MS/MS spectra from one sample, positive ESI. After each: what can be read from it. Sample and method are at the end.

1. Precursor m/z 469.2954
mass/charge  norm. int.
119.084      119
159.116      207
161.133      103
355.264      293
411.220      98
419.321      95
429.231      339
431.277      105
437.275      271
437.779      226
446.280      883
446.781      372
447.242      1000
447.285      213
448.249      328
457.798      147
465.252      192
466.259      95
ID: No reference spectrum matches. No confident formula. Low-mass fragments fit 159.116 C12H15+. Elutes at 5.2 min.

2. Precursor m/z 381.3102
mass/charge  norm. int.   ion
113.062      90
145.101      114          C11H13+
152.036      77
163.078      107
197.138      80
245.183      82
247.097      72
275.198      102
276.236      104
292.228      80
346.272      281          C22H36NO2+ (loss of H2O + NH3)
349.662      75
363.300      856          C22H39N2O2+ (loss of H2O)
364.296      119
366.320      109
368.309      77
379.299      87
381.311      1000         precursor
ID: Ion formula probably C22H41N2O3+. (p = 0.87). Elutes at 5.4 min.

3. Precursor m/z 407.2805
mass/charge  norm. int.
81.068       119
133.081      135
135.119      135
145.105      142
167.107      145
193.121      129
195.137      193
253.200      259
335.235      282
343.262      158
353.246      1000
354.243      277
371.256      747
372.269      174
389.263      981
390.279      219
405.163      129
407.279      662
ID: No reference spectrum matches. No confident formula. Elutes at 5.3 min.

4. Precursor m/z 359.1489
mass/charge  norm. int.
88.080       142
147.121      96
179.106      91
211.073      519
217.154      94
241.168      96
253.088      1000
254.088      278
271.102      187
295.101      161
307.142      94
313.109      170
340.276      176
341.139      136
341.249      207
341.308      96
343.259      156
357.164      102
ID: Ion formula probably C20H23O6+. A better scan would help confirm this. Elutes at 5.5 min.

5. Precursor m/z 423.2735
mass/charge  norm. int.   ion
131.086      62           C10H11+
145.101      173          C11H13+
199.142      61
213.159      60
214.172      77
235.142      46
263.195      47
267.172      52
323.237      82
341.247      190          C23H33O2+ (loss of CH6O4)
342.253      59
351.234      137
371.253      53
387.255      171
405.262      849          C24H37O5+ (loss of H2O)
406.263      122
407.278      55
423.273      1000         precursor
ID: Likely formula C24H38O6 ([M+H]+, ion C24H39O6+). (p = 0.83). Elutes at 5.4 min.

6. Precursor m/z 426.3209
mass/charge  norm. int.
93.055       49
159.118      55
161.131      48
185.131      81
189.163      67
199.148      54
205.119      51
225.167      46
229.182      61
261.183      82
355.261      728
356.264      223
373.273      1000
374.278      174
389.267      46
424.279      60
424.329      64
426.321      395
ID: Ion formula C24H44NO5+; adduct and structure open. A better scan would help confirm this. Elutes at 5.3 min.

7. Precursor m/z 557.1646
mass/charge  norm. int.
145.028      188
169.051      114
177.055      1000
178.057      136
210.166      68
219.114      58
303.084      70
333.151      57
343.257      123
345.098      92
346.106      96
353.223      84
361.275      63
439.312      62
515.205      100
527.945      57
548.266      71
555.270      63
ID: Ion formula probably C28H29O12+. Elutes at 5.3 min.

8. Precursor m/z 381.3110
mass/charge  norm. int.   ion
107.088      58
129.067      68
147.087      67
165.073      53
173.133      49
193.046      53
236.166      47
257.190      46
299.200      68
344.260      76
346.273      96           C22H36NO2+ (loss of H2O + NH3)
361.284      46
363.221      52
363.298      1000         C22H39N2O2+ (loss of H2O)
364.307      385          C22H40N2O2+•
378.036      46
379.294      89
381.310      249          precursor
ID: Ion formula probably C22H41N2O3+. (p = 0.59). Elutes at 5.3 min.

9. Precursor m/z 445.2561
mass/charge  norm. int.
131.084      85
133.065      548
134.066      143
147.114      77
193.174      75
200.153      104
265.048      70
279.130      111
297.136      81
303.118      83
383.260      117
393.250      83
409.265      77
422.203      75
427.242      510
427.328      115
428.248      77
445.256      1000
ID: Ion formula probably C24H38NaO6+. This ion alone may not settle the call. Elutes at 5.4 min.

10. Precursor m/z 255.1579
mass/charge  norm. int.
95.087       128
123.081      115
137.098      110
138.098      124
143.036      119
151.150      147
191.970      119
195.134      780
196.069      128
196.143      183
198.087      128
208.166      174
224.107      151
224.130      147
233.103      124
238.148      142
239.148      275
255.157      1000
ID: Ion formula C14H23O4+; adduct and structure open. A better scan would help confirm this. Some main peaks are unassigned, so the spectrum may be mixed. Elutes at 5.3 min.

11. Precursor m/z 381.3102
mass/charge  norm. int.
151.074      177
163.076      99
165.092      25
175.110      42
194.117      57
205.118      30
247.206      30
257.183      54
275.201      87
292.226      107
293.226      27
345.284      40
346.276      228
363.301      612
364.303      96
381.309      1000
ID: Ion formula probably C22H41N2O3+. A better scan would help confirm this. Elutes at 5.4 min.

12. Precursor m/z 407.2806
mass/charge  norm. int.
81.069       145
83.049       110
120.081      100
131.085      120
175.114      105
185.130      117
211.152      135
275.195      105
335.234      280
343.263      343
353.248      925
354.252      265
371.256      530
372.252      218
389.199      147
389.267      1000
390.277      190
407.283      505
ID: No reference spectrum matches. No confident formula. Losses from the precursor: 3 H2O to 353.248. Low-mass fragments fit 131.085 C10H11+, 83.049 C5H7O+, 81.069 C6H9+. Elutes at 5.4 min.

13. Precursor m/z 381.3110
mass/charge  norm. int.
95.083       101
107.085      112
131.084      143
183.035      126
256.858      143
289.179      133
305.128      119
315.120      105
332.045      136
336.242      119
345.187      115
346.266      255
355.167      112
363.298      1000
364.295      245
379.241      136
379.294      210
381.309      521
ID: Ion formula probably C22H41N2O3+. A better scan would help confirm this. Elutes at 5.3 min.

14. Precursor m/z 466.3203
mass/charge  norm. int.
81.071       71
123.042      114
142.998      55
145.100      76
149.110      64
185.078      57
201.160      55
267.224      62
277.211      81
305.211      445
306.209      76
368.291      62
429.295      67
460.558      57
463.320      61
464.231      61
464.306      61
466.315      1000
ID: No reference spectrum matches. No confident formula. Elutes at 5.4 min.

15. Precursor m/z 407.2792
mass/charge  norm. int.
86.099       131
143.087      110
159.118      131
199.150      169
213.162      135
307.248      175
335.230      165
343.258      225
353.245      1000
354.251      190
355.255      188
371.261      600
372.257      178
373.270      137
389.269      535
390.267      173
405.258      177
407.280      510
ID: Likely formula C24H38O5 ([M+H]+, ion C24H39O5+). Elutes at 5.2 min.

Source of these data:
Species: Mus musculus
Mass spectrometer: maXis
This injection: health: autism spectrum disorder model
Project: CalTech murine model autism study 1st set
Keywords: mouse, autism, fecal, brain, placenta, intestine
